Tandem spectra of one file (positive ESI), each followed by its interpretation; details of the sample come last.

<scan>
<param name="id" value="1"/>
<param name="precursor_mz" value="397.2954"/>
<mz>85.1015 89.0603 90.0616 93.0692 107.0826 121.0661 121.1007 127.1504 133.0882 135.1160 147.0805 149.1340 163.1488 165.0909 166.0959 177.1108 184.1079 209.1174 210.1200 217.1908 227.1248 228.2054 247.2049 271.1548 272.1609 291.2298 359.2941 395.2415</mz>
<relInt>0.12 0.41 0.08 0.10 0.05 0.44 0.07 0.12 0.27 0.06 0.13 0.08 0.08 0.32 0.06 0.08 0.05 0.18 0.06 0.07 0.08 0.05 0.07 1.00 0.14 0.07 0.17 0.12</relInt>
<assignment>"C6H13+" "" "" "C7H9+" "" "C8H9O+" "C9H13+" "" "" "" "C10H11O+" "" "C12H19+" "C10H13O2+" "" "" "" "C12H17O3+" "" "" "" "" "C17H27O+" "C14H23O5+" "" "" "" ""</assignment>
</scan>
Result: [M+H]+ of C23H40O5; a weak lead is CCCCCCC(C)(C)c1ccc(OCCOCCOCCOCCO)cc1 or something close to it. (p = 0.51). RT = 297 s.
Candidates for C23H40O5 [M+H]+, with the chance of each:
CCCCCCC(C)(C)c1ccc(OCCOCCOCCOCCO)cc1, p=38%
CCCC(C)(CC(C)C)c1ccc(OCCOCCOCCOCCO)cc1, p=5%
CCC(C)CCC(CC)c1ccc(OCCOCCOCCOCCO)cc1, p=4%
something else, p=53%

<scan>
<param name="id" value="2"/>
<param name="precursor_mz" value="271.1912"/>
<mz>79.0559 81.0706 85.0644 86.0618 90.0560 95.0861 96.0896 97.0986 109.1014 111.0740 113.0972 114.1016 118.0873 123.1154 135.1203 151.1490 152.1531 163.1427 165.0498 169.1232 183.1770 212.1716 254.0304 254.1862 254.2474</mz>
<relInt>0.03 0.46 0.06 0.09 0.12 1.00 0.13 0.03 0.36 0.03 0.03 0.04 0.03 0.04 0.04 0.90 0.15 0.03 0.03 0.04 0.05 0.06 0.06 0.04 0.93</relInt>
<assignment>"" "C6H9+" "C5H9O+" "" "" "C7H11+" "" "" "C8H13+" "" "" "" "" "" "" "C11H19+" "" "" "" "C10H17O2+" "" "" "" "" ""</assignment>
</scan>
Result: Ion C15H27O4+, likely [M+H]+ of C15H26O4; structure open. This scan alone may not settle the call. (p = 0.82). RT = 251 s

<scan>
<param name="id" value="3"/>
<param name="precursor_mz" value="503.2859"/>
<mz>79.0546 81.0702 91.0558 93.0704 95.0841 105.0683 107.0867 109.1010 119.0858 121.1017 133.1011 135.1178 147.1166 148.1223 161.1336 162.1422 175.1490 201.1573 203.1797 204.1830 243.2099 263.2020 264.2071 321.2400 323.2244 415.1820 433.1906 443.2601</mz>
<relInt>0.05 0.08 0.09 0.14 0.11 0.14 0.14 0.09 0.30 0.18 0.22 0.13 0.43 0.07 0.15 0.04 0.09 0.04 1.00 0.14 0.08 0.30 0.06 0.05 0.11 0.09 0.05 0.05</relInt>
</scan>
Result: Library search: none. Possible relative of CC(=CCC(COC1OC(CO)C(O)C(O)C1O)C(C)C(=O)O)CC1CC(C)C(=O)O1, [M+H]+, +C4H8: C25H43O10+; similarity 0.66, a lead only. No confident formula. Losses from the precursor: C6H12O6 to 323.2244. By mass alone: 161.1336 C12H17+, 147.1166 C11H15+, 135.1178 C10H15+, 133.1011 C10H13+, 121.1017 C9H13+, 119.0858 C9H11+, 109.1010 C8H13+, 107.0867 C8H11+, 93.0704 C7H9+, 81.0702 C6H9+. RT = 250 s

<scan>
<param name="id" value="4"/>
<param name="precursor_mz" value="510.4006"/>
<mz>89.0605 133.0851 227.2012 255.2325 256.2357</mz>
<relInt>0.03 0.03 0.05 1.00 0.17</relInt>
<assignment>"" "" "C14H27O2+" "C16H31O2+" ""</assignment>
</scan>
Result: [M+NH4]+ of C26H52O8; a weak lead is CCCCCCCCCCCCCC(=O)OCCOCCOCCOCCOCCOCCO or something close to it. Likely class: Fatty Acyls. (p = 0.59). RT = 325 s.
Candidates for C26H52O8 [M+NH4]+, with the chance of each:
CCCCCCCCCCCCCC(=O)OCCOCCOCCOCCOCCOCCO, p=59%
something else, p=41%

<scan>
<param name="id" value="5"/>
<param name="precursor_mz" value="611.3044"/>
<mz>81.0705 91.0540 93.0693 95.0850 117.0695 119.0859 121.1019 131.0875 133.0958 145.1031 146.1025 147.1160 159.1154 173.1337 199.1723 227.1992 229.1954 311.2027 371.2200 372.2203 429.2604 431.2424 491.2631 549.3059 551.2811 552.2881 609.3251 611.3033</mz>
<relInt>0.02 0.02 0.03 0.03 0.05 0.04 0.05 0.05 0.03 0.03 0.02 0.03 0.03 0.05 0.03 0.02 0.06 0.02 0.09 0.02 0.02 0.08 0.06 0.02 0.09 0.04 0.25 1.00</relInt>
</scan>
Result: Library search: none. No confident formula. Losses from the precursor: C6H12O6 to 431.2424. By mass alone: 173.1337 C13H17+, 121.1019 C9H13+, 119.0859 C9H11+, 117.0695 C9H9+, 95.0850 C7H11+, 93.0693 C7H9+, 91.0540 C7H7+, 81.0705 C6H9+. RT = 255 s

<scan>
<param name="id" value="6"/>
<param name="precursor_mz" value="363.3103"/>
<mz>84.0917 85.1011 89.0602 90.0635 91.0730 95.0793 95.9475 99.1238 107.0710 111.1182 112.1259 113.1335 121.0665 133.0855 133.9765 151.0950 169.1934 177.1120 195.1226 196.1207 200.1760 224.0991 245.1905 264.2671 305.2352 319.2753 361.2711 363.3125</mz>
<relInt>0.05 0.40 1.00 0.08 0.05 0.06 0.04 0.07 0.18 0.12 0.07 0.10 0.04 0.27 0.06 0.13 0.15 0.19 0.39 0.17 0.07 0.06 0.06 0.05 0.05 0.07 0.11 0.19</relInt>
<assignment>"" "C6H13+" "" "" "" "" "" "" "C4H11O3+" "" "" "C8H17+" "" "" "" "" "" "" "C8H19O5+" "" "" "" "" "" "" "" "" "C20H43O5+ (precursor)"</assignment>
</scan>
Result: [M+H]+ of C20H42O5; a weak lead is 3,6,9,12-Tetraoxatetracosan-1-ol, CCCCCCCCCCCCOCCOCCOCCOCCO or something close to it. (p = 0.54). RT = 305 s.
Candidates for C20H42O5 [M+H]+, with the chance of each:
3,6,9,12-Tetraoxatetracosan-1-ol, CCCCCCCCCCCCOCCOCCOCCOCCO, p=39%
something else, p=61%

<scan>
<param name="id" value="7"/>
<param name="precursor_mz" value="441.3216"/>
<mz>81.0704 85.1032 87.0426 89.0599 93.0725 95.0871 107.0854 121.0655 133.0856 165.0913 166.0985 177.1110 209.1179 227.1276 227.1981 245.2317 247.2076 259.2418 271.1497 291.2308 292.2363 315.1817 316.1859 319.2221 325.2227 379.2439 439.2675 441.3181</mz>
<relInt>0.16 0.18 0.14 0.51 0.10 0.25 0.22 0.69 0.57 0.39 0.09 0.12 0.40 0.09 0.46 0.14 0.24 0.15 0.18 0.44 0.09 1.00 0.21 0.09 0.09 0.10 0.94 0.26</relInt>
<assignment>"C6H9+" "" "" "" "" "" "C8H11+" "C8H9O+" "" "C10H13O2+" "" "" "C12H17O3+" "C12H19O4+" "" "" "C17H27O+" "C19H31+" "" "" "" "C16H27O6+" "" "" "" "" "" "C25H45O6+ (precursor)"</assignment>
</scan>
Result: [M+H]+ of C25H44O6; a weak lead is CCCCCCC(C)(C)c1ccc(OCCOCCOCCOCCOCCO)cc1 or something close to it. (p = 0.50). RT = 295 s.
Candidates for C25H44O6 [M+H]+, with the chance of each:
CCCCCCC(C)(C)c1ccc(OCCOCCOCCOCCOCCO)cc1, p=21%
CCCCCCCCCc1ccc(OCCOCCOCCOCCOCCO)cc1, p=12%
something else, p=67%

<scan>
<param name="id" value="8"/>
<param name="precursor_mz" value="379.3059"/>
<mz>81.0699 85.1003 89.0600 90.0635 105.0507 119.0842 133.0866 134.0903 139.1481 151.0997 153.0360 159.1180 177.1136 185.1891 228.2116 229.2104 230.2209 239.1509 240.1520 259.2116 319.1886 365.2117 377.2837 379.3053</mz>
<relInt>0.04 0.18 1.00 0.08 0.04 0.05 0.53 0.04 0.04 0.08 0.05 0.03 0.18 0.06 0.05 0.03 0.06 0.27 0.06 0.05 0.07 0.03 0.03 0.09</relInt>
<assignment>"" "" "C4H9O2+" "" "" "" "C6H13O3+" "" "" "" "" "" "C8H17O4+" "" "" "" "" "C10H23O6+" "" "" "" "" "" "C20H43O6+ (precursor)"</assignment>
</scan>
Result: Ion C20H43O6+, likely [M+H]+ of C20H42O6; structure open. This scan alone may not settle the call. (p = 0.75). RT = 257 s.
Candidates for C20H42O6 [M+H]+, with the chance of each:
2-[2-[2-[2-(2-decoxyethoxy)ethoxy]ethoxy]ethoxy]ethanol, CCCCCCCCCCOCCOCCOCCOCCOCCO, p=29%
CCCCCCC(C)CCOCCOCCOCCOCCOCCO, p=5%
CC(C)CCCCCCCOCCOCCOCCOCCOCCO, p=4%
CCCCCC(C)CCCOCCOCCOCCOCCOCCO, p=3%
CCC(C)CCCCCCOCCOCCOCCOCCOCCO, p=3%
something else, p=56%

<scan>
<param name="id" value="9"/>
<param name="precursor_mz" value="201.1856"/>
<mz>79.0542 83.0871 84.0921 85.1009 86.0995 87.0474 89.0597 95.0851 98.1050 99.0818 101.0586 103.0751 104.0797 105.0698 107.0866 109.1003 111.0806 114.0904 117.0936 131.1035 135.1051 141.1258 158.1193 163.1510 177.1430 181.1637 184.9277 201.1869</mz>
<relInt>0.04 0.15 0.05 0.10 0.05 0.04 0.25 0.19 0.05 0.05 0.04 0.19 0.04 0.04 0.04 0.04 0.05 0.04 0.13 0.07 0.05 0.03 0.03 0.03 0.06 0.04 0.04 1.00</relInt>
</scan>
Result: Tentative composition C12H25O2+. RT = 300 s

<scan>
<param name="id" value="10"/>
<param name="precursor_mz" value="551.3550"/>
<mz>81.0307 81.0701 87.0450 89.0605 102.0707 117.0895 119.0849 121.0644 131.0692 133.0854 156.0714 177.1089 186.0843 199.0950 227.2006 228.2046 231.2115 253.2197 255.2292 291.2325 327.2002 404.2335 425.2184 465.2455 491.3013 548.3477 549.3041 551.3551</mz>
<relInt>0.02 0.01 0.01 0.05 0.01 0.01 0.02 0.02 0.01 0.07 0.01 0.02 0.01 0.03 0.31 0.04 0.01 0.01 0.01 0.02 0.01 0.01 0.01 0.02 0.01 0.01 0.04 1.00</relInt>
<assignment>"C3H6NaO+" "C6H9+" "" "" "" "" "C9H11+" "C8H9O+" "" "" "" "" "" "C8H16NaO4+" "C14H27O2+" "" "" "" "" "C19H31O2+" "" "" "" "C23H38NaO8+" "" "" "" "C29H52NaO8+ (precursor)"</assignment>
</scan>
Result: Ion C29H52NaO8+, likely [M+Na]+ of C29H52O8; structure open. This scan alone may not settle the call. (p = 0.88). RT = 291 s.
Candidates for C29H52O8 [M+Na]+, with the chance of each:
CCCCCCC(C)(C)c1ccc(OCCOCCOCCOCCOCCOCCOCCO)cc1, p=39%
CCC(C)(C)CC(C)(C)c1ccc(OCCOCCOCCOCCOCCOCCOCCO)cc1 (in silico), p=3%
something else, p=58%

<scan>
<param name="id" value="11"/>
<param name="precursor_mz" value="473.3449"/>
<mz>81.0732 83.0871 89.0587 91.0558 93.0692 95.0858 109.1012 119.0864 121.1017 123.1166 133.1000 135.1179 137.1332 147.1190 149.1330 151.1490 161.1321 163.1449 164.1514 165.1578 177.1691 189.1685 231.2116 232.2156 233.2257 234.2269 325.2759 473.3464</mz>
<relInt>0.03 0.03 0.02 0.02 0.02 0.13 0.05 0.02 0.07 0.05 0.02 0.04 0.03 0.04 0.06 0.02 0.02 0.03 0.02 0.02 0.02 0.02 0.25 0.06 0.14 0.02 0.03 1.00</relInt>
<assignment>"" "" "" "" "C7H9+" "C7H11+" "C8H13+" "C9H11+" "C9H13+" "C9H15+" "" "C10H15+" "C10H17+" "" "C11H17+" "C11H19+" "C12H17+" "" "" "" "" "" "C17H27+" "" "" "" "" "C24H50NaO7+ (precursor)"</assignment>
</scan>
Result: Ion C24H50NaO7+, likely [M+Na]+ of C24H50O7; structure open. Another ion of the same compound would help confirm this. (p = 0.71). RT = 301 s

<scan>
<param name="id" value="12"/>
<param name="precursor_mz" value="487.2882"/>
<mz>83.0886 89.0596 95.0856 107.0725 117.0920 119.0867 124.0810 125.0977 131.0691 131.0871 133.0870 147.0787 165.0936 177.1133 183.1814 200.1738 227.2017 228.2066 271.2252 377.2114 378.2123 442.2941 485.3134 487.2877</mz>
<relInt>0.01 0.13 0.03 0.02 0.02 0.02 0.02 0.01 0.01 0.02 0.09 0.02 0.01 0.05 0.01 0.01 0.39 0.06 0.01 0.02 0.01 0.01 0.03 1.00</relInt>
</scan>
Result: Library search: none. No confident formula. By mass alone: 133.0870 C6H13O3+, 117.0920 C6H13O2+, 95.0856 C7H11+, 89.0596 C4H9O2+. Commonly read as 133.0870 (polyethylene glycol unit), 89.0596 (polyethylene glycol unit), though other structures fit. RT = 268 s

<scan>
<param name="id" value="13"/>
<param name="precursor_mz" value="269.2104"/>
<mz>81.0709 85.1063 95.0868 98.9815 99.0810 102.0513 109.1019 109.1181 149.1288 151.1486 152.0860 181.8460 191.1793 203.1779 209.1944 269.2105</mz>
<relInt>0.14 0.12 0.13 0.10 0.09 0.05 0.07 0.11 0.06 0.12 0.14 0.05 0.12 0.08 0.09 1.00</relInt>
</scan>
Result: Tentative composition C16H29O3+. RT = 264 s

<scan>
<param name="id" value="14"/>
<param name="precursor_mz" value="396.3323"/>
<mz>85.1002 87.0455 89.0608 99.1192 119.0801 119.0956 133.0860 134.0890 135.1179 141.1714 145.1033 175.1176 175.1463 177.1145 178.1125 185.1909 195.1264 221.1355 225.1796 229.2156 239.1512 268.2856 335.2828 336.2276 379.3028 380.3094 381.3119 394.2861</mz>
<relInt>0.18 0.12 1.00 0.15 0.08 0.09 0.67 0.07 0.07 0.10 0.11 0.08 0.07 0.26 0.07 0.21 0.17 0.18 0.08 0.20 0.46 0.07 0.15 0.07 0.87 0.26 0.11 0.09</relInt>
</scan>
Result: Tentative composition C20H46NO6+. Another ion of the same compound would help confirm this. RT = 258 s

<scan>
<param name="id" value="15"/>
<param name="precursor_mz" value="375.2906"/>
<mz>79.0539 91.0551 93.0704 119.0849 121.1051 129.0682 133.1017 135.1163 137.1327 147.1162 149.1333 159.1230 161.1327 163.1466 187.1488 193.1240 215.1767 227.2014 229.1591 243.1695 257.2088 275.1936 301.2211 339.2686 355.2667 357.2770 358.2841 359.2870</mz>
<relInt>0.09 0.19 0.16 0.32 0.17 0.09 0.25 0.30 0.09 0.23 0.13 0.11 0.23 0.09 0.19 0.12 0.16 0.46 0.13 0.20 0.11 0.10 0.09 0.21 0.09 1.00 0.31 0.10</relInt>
<assignment>"C6H7+" "C7H7+" "C7H9+" "C9H11+" "" "" "C10H13+" "C10H15+" "C10H17+" "" "C11H17+" "" "C12H17+" "" "C14H19+" "C12H17O2+" "" "C14H27O2+" "C16H21O+" "" "" "" "" "C24H35O+" "" "" "" ""</assignment>
</scan>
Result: Composition C24H39O3+; not identified further. (p = 0.99). RT = 304 s

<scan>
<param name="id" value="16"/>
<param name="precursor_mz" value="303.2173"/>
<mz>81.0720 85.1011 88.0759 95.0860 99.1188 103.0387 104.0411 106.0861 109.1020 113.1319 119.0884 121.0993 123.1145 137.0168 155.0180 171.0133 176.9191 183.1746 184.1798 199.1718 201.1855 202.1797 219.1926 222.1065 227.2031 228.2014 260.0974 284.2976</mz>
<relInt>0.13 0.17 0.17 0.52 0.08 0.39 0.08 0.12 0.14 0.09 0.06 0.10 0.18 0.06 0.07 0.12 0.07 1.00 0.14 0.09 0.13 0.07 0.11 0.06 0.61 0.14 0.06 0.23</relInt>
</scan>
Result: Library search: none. No confident formula. By mass alone: 113.1319 C8H17+, 109.1020 C8H13+, 103.0387 C4H7O3+, 95.0860 C7H11+, 88.0759 C4H10NO+, 85.1011 C6H13+. RT = 290 s

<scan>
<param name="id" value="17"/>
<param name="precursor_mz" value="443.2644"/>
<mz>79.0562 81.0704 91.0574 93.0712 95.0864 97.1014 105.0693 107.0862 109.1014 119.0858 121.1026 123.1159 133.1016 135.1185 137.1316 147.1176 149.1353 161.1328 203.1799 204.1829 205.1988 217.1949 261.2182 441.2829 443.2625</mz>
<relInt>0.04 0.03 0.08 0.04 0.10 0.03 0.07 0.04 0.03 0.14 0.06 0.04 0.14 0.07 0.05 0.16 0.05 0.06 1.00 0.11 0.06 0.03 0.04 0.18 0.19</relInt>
<assignment>"" "" "" "" "C7H11+" "" "C8H9+" "" "" "C9H11+" "" "" "C10H13+" "" "" "C11H15+" "" "C12H17+" "C15H23+" "" "" "" "" "" "C23H39O8+ (precursor)"</assignment>
</scan>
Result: Tentative composition C23H39O8+. (p = 0.56). RT = 263 s.
Candidates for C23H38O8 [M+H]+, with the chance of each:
Cochliobolin E, CC(=O)OCC1C2C(COC3OC(CO)C(O)C(O)C3O)=C(C)C1(C)CCC2C(C)C, p=11%
something else, p=89%

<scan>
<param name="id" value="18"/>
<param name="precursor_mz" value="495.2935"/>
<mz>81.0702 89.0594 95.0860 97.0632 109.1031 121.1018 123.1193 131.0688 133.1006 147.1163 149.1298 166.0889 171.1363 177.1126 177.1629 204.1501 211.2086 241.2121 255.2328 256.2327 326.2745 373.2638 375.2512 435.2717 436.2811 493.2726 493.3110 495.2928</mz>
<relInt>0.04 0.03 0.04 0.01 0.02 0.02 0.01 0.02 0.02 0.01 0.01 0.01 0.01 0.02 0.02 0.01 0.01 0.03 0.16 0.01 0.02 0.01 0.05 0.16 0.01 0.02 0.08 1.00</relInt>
<assignment>"C6H9+" "C4H9O2+" "C7H11+" "C4H10NaO+" "" "C9H13+" "" "" "C10H13+" "C11H15+" "" "" "" "C8H17O4+" "" "" "" "" "C16H31O2+" "" "" "" "C21H36NaO4+" "C23H40NaO6+" "" "" "" "C25H44NaO8+ (precursor)"</assignment>
</scan>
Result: Tentative composition C25H44NaO8+. (p = 0.59). RT = 304 s

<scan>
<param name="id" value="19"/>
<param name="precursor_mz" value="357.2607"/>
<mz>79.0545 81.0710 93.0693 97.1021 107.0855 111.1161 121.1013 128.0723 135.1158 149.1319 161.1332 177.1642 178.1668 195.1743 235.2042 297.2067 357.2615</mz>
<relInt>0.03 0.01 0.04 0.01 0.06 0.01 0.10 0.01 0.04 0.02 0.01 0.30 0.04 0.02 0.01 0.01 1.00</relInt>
<assignment>"C6H7+" "C6H9+" "C7H9+" "" "C8H11+" "" "C9H13+" "" "" "C11H17+" "" "C13H21+" "" "C13H23O+" "C14H28NaO+" "" "C18H38NaO5+ (precursor)"</assignment>
</scan>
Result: [M+Na]+ of C18H38O5; a weak lead is 2-[2-[2-(2-decoxyethoxy)ethoxy]ethoxy]ethanol, CCCCCCCCCCOCCOCCOCCOCCO or something close to it. Another ion of the same compound would help confirm this. (p = 0.51). RT = 256 s

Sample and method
Source: Homo sapiens
Acquired on: maXis
This injection: method: maXis QTOF LC-MS
Dataset: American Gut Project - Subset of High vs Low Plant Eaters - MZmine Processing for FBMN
